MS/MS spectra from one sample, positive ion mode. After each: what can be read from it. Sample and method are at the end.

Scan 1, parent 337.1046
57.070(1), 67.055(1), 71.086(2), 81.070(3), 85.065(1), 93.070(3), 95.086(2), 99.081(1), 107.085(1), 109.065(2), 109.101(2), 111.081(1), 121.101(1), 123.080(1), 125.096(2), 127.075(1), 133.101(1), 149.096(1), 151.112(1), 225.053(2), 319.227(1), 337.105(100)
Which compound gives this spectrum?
C18H18NaO5+; most likely C18H18O5 as [M+Na]+. No structure assigned. This scan alone may not settle the call. (p = 0.84). RT 238 s.
Annotated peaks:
  57.070 C4H9+
  67.055 C5H7+
  71.086 C5H11+
  81.070 C6H9+
  85.065 C5H9O+
  93.070 C7H9+
  95.086 C7H11+
  99.081 C6H11O+
  107.085 C8H11+
  109.065 C7H9O+
  109.101 C8H13+
  111.081 C7H11O+
  121.101 C9H13+
  125.096 C8H13O+
  127.075 C7H11O2+
  133.101 C10H13+
  149.096 C10H13O+
  151.112 C10H15O+
  225.053 C12H10NaO3+
  337.105 C18H18NaO5+ (precursor)

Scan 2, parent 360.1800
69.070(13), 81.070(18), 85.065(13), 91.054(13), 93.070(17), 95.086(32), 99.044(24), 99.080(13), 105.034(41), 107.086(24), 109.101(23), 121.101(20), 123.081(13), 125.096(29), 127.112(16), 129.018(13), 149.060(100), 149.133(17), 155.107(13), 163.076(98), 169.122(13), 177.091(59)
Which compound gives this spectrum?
C20H26NO5+; most likely C20H22O5 as [M+NH4]+. No structure assigned. (p = 0.84). RT 239 s.
Chance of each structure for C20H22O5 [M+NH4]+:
  Di(propylene glycol) dibenzoate, CC(COCC(C)OC(=O)c1ccccc1)OC(=O)c1ccccc1: 5%
  O=C(CCc1ccccc1)OCCOCCOC(=O)c1ccccc1 (in silico): 5%
  not listed: 90%
Annotated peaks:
  69.070 C5H9+
  81.070 C6H9+
  85.065 C5H9O+
  91.054 C7H7+
  93.070 C7H9+
  95.086 C7H11+
  99.044 C5H7O2+
  99.080 C6H11O+
  105.034 C7H5O+
  107.086 C8H11+
  109.101 C8H13+
  121.101 C9H13+
  125.096 C8H13O+
  127.112 C8H15O+
  129.018 C5H5O4+
  149.060 C9H9O2+
  149.133 C11H17+
  155.107 C9H15O2+
  163.076 C10H11O2+
  169.122 C10H17O2+
  177.091 C11H13O2+

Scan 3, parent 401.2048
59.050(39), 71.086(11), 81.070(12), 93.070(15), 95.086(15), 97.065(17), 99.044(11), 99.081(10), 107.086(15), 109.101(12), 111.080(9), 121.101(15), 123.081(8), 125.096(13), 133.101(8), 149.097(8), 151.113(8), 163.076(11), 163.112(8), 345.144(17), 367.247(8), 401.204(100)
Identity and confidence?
By mass alone: 151.113 C10H15O+, 149.097 C10H13O+, 133.101 C10H13+, 125.096 C8H13O+, 121.101 C9H13+, 109.101 C8H13+, 107.086 C8H11+, 99.081 C6H11O+, 97.065 C6H9O+, 95.086 C7H11+, 93.070 C7H9+, 81.070 C6H9+, 71.086 C5H11+, 59.050 C3H7O+. RT 239 s.

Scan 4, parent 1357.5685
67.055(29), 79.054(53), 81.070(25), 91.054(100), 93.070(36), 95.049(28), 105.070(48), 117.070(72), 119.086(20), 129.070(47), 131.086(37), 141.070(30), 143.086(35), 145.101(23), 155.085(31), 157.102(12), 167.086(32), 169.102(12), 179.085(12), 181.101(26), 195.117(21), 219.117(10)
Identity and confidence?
By mass alone: 169.102 C13H13+, 157.102 C12H13+, 155.085 C12H11+, 145.101 C11H13+, 143.086 C11H11+, 141.070 C11H9+, 131.086 C10H11+, 129.070 C10H9+, 119.086 C9H11+, 117.070 C9H9+, 105.070 C8H9+, 95.049 C6H7O+, 93.070 C7H9+, 91.054 C7H7+, 81.070 C6H9+, 79.054 C6H7+, 67.055 C5H7+. RT 239 s.

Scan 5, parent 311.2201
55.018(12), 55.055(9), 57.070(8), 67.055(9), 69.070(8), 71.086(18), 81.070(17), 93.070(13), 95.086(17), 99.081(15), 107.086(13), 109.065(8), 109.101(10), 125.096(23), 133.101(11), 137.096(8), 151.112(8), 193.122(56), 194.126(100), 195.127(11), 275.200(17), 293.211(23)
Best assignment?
The ion is C18H31O4+. (p = 1.00). RT 239 s.
Annotated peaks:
  55.018 C3H3O+
  55.055 C4H7+
  57.070 C4H9+
  67.055 C5H7+
  69.070 C5H9+
  71.086 C5H11+
  81.070 C6H9+
  93.070 C7H9+
  95.086 C7H11+
  99.081 C6H11O+
  107.086 C8H11+
  109.065 C7H9O+
  109.101 C8H13+
  125.096 C8H13O+
  133.101 C10H13+
  137.096 C9H13O+
  151.112 C10H15O+
  193.122 C12H17O2+
  275.200 C18H27O2+ loss of 2 H2O
  293.211 C18H29O3+ loss of H2O

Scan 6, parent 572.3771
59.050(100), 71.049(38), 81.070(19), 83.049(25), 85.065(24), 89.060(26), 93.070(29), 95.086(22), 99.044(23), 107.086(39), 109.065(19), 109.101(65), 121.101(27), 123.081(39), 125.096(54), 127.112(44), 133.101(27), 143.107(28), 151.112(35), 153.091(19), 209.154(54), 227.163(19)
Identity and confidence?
Best ion formula, uncertain: C30H54NO9+. Another ion of the same compound would help confirm this. (p = 0.51). RT 241 s.
Annotated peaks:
  59.050 C3H7O+
  71.049 C4H7O+
  81.070 C6H9+
  83.049 C5H7O+
  85.065 C5H9O+
  89.060 C4H9O2+
  93.070 C7H9+
  95.086 C7H11+
  99.044 C5H7O2+
  107.086 C8H11+
  109.065 C7H9O+
  109.101 C8H13+
  121.101 C9H13+
  125.096 C8H13O+
  127.112 C8H15O+
  133.101 C10H13+
  143.107 C8H15O2+
  151.112 C10H15O+
  153.091 C9H13O2+
  209.154 C13H21O2+
  227.163 C13H23O3+

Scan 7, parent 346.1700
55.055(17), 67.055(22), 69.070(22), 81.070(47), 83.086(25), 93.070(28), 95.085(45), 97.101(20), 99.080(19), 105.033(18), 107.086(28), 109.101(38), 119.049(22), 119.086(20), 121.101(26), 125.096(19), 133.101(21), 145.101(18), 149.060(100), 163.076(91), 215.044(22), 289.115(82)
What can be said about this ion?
By mass alone: 145.101 C11H13+, 133.101 C10H13+, 125.096 C8H13O+, 121.101 C9H13+, 119.086 C9H11+, 109.101 C8H13+, 107.086 C8H11+, 97.101 C7H13+, 95.085 C7H11+, 93.070 C7H9+, 83.086 C6H11+, 81.070 C6H9+, 69.070 C5H9+, 67.055 C5H7+, 55.055 C4H7+. RT 241 s.

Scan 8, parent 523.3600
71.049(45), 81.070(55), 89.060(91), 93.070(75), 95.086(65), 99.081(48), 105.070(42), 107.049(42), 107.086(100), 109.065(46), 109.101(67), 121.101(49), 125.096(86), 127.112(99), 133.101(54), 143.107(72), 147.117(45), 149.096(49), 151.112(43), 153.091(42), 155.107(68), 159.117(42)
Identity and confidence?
Best ion formula, uncertain: C30H51O7+. (p = 0.73). RT 242 s.
Annotated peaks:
  71.049 C4H7O+
  81.070 C6H9+
  93.070 C7H9+
  95.086 C7H11+
  99.081 C6H11O+
  105.070 C8H9+
  107.049 C7H7O+
  107.086 C8H11+
  109.065 C7H9O+
  109.101 C8H13+
  121.101 C9H13+
  125.096 C8H13O+
  127.112 C8H15O+
  133.101 C10H13+
  143.107 C8H15O2+
  147.117 C11H15+
  149.096 C10H13O+
  151.112 C10H15O+
  153.091 C9H13O2+
  155.107 C9H15O2+
  159.117 C12H15+

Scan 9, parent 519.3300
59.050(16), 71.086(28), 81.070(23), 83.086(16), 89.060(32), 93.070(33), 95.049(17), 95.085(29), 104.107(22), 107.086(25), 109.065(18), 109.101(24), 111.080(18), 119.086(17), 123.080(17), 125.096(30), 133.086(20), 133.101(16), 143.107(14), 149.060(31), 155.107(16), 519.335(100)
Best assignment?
By mass alone: 155.107 C9H15O2+, 133.101 C10H13+, 119.086 C9H11+, 109.101 C8H13+, 107.086 C8H11+, 104.107 C5H14NO+, 95.085 C7H11+, 93.070 C7H9+, 89.060 C4H9O2+, 83.086 C6H11+, 81.070 C6H9+, 71.086 C5H11+, 59.050 C3H7O+. RT 242 s.

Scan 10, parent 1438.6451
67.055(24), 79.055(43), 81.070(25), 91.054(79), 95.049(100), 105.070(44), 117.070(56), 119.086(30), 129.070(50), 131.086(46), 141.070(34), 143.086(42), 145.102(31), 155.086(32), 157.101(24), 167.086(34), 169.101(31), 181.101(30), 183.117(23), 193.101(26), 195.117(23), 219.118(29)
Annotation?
By mass alone: 169.101 C13H13+, 157.101 C12H13+, 155.086 C12H11+, 145.102 C11H13+, 143.086 C11H11+, 141.070 C11H9+, 131.086 C10H11+, 129.070 C10H9+, 119.086 C9H11+, 117.070 C9H9+, 105.070 C8H9+, 91.054 C7H7+, 81.070 C6H9+, 79.055 C6H7+, 67.055 C5H7+. RT 242 s.

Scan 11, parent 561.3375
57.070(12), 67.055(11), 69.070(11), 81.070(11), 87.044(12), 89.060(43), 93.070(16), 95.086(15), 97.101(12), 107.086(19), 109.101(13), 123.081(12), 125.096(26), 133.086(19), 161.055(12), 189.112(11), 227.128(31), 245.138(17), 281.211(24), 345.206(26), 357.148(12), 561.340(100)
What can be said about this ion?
C30H50NaO8+; most likely C30H50O8 as [M+Na]+. No structure assigned. (p = 0.76). RT 243 s.
Annotated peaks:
  57.070 C4H9+
  67.055 C5H7+
  69.070 C5H9+
  81.070 C6H9+
  87.044 C4H7O2+
  93.070 C7H9+
  95.086 C7H11+
  97.101 C7H13+
  107.086 C8H11+
  109.101 C8H13+
  125.096 C8H13O+
  189.112 C9H17O4+
  227.128 C12H19O4+
  245.138 C12H21O5+
  281.211 C17H29O3+
  345.206 C21H29O4+
  561.340 C30H50NaO8+ (precursor)

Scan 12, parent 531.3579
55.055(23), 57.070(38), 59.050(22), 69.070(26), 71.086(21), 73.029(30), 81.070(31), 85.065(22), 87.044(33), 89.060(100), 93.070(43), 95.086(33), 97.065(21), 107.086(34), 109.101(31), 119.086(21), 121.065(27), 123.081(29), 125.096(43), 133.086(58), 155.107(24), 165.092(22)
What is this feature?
By mass alone: 165.092 C10H13O2+, 155.107 C9H15O2+, 121.065 C8H9O+, 119.086 C9H11+, 109.101 C8H13+, 107.086 C8H11+, 97.065 C6H9O+, 95.086 C7H11+, 93.070 C7H9+, 89.060 C4H9O2+, 87.044 C4H7O2+, 85.065 C5H9O+, 81.070 C6H9+, 73.029 C3H5O2+, 71.086 C5H11+, 69.070 C5H9+, 59.050 C3H7O+, 57.070 C4H9+, 55.055 C4H7+. RT 243 s.

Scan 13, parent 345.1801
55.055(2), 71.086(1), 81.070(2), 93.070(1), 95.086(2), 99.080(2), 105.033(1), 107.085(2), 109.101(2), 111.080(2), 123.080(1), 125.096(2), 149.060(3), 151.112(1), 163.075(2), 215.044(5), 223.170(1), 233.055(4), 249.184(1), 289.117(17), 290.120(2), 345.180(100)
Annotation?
Losses from the precursor: C4H8 to 289.117. By mass alone: 151.112 C10H15O+, 109.101 C8H13+, 107.085 C8H11+, 95.086 C7H11+, 93.070 C7H9+, 81.070 C6H9+, 71.086 C5H11+, 55.055 C4H7+. Formula candidates: C19H25N2O4+ 0.42. RT 243 s.

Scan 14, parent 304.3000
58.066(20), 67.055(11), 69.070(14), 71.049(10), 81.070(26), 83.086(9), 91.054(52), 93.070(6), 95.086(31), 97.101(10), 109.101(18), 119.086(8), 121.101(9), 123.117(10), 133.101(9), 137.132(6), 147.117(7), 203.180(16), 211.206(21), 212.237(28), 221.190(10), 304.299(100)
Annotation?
Best ion formula, uncertain: C21H38N+. (p = 0.87). RT 243 s.
Annotated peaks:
  58.066 C3H8N+
  67.055 C5H7+
  69.070 C5H9+
  81.070 C6H9+
  83.086 C6H11+
  91.054 C7H7+
  93.070 C7H9+
  95.086 C7H11+
  97.101 C7H13+
  109.101 C8H13+
  119.086 C9H11+
  121.101 C9H13+
  123.117 C9H15+
  133.101 C10H13+
  137.132 C10H17+
  147.117 C11H15+
  203.180 C15H23+
  212.237 C14H30N+ loss of C7H8
  304.299 C21H38N+ (precursor)

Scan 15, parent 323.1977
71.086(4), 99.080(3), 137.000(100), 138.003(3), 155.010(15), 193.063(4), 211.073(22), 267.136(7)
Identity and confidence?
Formula candidates: C15H32O5P+ 0.48; C20H28NaO2+ 0.09. RT 244 s.

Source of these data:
Sample origin: Homo sapiens
MS platform: Q Exactive
Time: day 1
Method: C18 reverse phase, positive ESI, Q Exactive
Material: oral cavity swab
Extract: ethanol-water (9:1)
Repository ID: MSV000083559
